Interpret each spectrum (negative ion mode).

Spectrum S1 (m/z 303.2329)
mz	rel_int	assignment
59.0139	100	C2H3O2-
87.0086	47
303.2337	34	C20H31O2- precursor
141.1643	26	C10H21-
272.2146	26	C19H28O-•
Result: Best ion formula, uncertain: C20H31O2-. Possibly formed in the source. Estimated probability 0.89. The spectrum may be mixed. tR 18.4 min. Energy setting: 30.

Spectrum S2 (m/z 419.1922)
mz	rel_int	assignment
59.0139	100	C2H3O2-
97.0660	40	C6H9O-
115.0407	26	C5H7O3-
55.9777	25
278.3419	23
Result: Best ion formula, uncertain: C19H31O10-. A better scan would help confirm this. Estimated probability 0.86. The spectrum may be mixed. tR 18.4 min. Energy setting: 30.

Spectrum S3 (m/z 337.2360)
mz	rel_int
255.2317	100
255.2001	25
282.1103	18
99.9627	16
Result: Best ion formula, uncertain: C18H34NaO4-. This ion alone may not settle the call. The spectrum may be mixed. tR 18.4 min. Energy setting: 30.

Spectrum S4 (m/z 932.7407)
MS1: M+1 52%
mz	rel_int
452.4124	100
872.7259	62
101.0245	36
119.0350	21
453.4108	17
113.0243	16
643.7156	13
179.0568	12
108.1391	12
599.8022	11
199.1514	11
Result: Composition C52H102NO12-; not identified further. tR 18.5 min. Energy setting: 30.

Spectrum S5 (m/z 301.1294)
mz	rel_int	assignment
59.0139	100	C2H3O2-
121.0301	68	C7H5O2-
87.0091	59	C3H3O3-
75.0915	30
246.1830	27
197.2253	26
136.9776	26
117.0226	25
179.0721	25	C10H11O3-
Result: Best ion formula, uncertain: C14H21O7-. Estimated probability 0.68. The spectrum may be mixed. tR 18.5 min. Energy setting: 30.

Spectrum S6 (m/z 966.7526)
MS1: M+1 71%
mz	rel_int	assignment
267.2332	100	C17H31O2-
281.2492	69	C18H33O2-
966.7527	62	C56H105NO9P- precursor
279.2335	16	C18H31O2-
269.2486	10	C17H33O2-
281.2128	8	C17H29O3-
255.2351	6
253.2166	6	C16H29O2-
268.2388	5
774.6150	4
478.7743	4
246.8212	4
Result: Likely formula C56H106NO9P ([M-H]-, ion C56H105NO9P-). Likely class: Glycerophospholipids. Estimated probability 0.79. tR 18.5 min. Energy setting: 30.
Structure candidates for C56H106NO9P [M-H]-, most likely first: CCCCCCCC=CCCCCCCCC(=O)OCC(COP(=O)(O)OCCNC(=O)CCCCCCCCCCCCCCC)OC(=O)CCCCCCCC=CCCCCCCCC (in silico) (0.06) | CCCCCCCCC=CCCCCCCCC(=O)NCCOP(=O)(O)OCC(COC(=O)CCCCCCCC=CCCCCCCCC)OC(=O)CCCCCCCCCCCCCC (0.05) | CCCCCC=CCC=CCCCCCCCC(=O)OCC(COP(=O)(O)OCCNC(=O)CCCCCCCCCCCCCCC)OC(=O)CCCCCCCCCCCCCCCC (0.03) | other (0.86)

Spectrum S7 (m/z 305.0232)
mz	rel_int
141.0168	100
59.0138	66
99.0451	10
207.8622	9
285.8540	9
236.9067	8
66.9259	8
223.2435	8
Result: Likely salt cluster ion: C8H12O8Na3-. Estimated probability 0.96. The spectrum may be mixed. tR 18.5 min. Energy setting: 30.

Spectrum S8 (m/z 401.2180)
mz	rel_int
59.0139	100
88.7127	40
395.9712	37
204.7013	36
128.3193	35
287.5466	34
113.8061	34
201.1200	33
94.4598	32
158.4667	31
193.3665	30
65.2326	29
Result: Best ion formula, uncertain: C20H33O8-. Much of the strong signal is not assigned to this ion. The spectrum may be mixed. tR 18.5 min. Energy setting: 30.

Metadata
Mass spectrometer: Thermo Orbitrap ID-X Tribrid
Study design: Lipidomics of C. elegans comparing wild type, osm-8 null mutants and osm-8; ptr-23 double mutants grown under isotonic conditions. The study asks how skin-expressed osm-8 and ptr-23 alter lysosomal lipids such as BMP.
Run type: pooled QC
Method: negative mode lipidomics, C18
Sample: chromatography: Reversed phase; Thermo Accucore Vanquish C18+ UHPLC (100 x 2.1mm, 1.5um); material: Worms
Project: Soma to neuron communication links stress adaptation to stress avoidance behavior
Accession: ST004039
